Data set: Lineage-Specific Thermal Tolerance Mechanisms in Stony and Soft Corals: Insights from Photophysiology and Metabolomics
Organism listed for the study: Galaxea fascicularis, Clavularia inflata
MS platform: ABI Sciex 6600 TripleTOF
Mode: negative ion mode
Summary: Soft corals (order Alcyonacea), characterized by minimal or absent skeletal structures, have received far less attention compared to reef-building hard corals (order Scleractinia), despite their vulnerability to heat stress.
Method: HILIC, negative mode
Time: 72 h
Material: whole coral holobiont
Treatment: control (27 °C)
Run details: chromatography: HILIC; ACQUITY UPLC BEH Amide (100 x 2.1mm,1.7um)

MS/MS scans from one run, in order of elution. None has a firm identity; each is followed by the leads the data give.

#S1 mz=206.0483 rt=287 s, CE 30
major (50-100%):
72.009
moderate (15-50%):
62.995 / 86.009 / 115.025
Tentative composition C7H12NO4S-.
Annotated peaks: 86.009 = C3H4NS- | 72.009 = C2H2NO2-

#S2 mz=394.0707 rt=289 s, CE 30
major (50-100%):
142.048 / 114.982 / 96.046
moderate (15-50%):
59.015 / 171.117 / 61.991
Low-mass fragments fit 59.015 C2H3O2-. Formula candidates: C16H18N3O5P2- (score 0.10, explains 100%). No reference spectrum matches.

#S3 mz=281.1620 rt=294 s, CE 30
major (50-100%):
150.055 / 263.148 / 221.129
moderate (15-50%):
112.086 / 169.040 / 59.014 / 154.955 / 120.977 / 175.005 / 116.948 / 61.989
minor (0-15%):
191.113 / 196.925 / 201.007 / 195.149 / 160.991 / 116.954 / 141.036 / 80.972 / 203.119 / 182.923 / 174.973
Formula candidates: C13H21N4O3- (score 0.79, explains 58%). Assuming C13H21N4O3-: peaks explained: 263.148 C13H19N4O2-, 221.129 C12H17N2O2-, 203.119 C12H15N2O-, 195.149 C11H19N2O-, 191.113 C6H15N4O3-, 112.086 C5H10N3-, 59.014 C2H3O2-. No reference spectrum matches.

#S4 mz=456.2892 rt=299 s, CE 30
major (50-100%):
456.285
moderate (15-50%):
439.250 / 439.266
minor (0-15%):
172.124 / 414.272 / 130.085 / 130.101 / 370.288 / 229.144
Losses from the precursor: NH3 to 439.266, C3H2O3 to 370.288. Formula: undetermined. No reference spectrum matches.

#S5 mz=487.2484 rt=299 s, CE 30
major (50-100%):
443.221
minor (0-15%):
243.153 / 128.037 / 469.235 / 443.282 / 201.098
Formula: undetermined. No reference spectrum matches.

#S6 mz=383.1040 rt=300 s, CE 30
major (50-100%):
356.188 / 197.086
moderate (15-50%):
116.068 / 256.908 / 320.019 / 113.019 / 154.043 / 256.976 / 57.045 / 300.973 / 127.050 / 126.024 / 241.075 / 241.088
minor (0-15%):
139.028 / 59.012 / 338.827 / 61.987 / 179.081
Low-mass fragments fit 59.012 C2H3O2-, 57.045 C2H5N2-. Formula: undetermined. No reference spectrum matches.

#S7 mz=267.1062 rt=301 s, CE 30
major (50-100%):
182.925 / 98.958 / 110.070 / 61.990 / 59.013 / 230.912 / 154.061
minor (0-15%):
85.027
Tentative composition C11H15N4O4-. A better scan would help confirm this.

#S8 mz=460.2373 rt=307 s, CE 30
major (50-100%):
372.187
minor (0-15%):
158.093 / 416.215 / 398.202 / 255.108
Formula candidates: C18H38NO12- (score 0.73, explains 89%). Assuming C18H38NO12-: fragments: 416.215 C16H34NO11-, 398.202 C16H32NO10-, 372.187 C14H30NO10-, 255.108 C9H19O8-. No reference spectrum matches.

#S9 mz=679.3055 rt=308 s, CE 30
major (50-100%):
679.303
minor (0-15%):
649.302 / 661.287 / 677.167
Tentative composition C40H43N2O8-. A better scan would help confirm this.

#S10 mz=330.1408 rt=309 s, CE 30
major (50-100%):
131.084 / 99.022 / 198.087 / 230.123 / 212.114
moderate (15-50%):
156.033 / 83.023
Low-mass fragments fit 83.023 C3H3N2O-. Formula candidates: C18H18F2N3O- (score 0.89, explains 100%). If right, neutral C18H19F2N3O, [M-H]-. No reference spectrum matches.

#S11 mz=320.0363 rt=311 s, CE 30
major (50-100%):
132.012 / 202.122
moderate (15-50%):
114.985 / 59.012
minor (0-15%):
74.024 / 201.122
Low-mass fragments fit 74.024 C2H4NO2-, 59.012 C2H3O2-. Formula: undetermined. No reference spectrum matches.

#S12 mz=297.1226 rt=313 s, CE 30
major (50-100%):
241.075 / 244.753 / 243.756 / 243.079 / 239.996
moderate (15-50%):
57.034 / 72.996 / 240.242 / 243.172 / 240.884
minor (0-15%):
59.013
Low-mass fragments fit 59.013 C2H3O2-, 57.034 C3H5O-. Formula: undetermined. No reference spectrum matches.

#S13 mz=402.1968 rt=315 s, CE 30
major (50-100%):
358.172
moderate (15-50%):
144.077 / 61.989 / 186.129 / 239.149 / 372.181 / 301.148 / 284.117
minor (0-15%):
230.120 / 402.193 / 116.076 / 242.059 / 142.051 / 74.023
Formula candidates: C19H32NO6S- (score 0.09, explains 91%). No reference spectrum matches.

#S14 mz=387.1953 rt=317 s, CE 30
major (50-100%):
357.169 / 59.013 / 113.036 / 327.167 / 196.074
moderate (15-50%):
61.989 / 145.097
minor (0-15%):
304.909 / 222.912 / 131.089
Low-mass fragments fit 59.013 C2H3O2-. Formula candidates: C18H31N2O5S- (score 0.26, explains 89%). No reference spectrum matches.

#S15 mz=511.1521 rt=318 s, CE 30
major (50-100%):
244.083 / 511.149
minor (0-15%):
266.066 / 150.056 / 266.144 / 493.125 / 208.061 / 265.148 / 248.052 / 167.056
Formula candidates: C22H27N2O12- (score 0.11, explains 100%); C26H27N2O7S- (score 0.08, explains 100%). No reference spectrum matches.

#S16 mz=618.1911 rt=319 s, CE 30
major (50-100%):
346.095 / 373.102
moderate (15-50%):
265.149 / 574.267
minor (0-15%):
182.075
Formula candidates: C22H36NO19- (score 0.12, explains 84%). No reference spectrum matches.

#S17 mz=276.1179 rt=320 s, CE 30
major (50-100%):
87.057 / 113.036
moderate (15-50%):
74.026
Tentative composition C10H18N3O6-.
Annotated peaks: 113.036 = C4H5N2O2- | 87.057 = C3H7N2O- | 74.026 = C2H4NO2-

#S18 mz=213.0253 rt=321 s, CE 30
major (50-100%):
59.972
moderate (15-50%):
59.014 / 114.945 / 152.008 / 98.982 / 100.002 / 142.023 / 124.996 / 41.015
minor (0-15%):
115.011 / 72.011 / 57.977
Tentative composition C7H7N4O2S-. What was isolated is the M+2 isotope of that ion.

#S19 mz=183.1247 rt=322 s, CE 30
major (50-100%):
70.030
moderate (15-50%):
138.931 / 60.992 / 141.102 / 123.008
Tentative composition C8H15N4O-.
Annotated peaks: 141.102 = C7H13N2O- (CH2N2 lost) | 70.030 = C3H4NO-
Chance of each structure for C8H16N4O [M-H]-: N-[4-(diaminomethylideneamino)butyl]prop-2-enamide, C=CC(=O)NCCCCNC(=N)N (in silico), p=10% | not listed, p=90%

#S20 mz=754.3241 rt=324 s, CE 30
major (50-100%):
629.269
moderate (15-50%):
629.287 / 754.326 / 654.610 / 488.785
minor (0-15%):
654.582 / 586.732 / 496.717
Formula candidates: C36H52NO16- (score 0.13, explains 46%); C43H48NO11- (score 0.09, explains 46%). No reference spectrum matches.

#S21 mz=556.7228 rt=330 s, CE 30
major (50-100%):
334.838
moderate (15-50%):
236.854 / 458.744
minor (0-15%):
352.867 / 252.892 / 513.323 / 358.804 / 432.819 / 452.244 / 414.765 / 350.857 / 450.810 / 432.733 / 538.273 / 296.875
Likely inorganic or metal-containing ion.

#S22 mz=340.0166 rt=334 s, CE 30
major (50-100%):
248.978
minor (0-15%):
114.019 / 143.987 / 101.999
Tentative composition C15H12Cl2NO4-. The spectrum may be mixed.
Annotated peaks: 143.987 = C5H3ClNO2- | 114.019 = C4H4NO3-
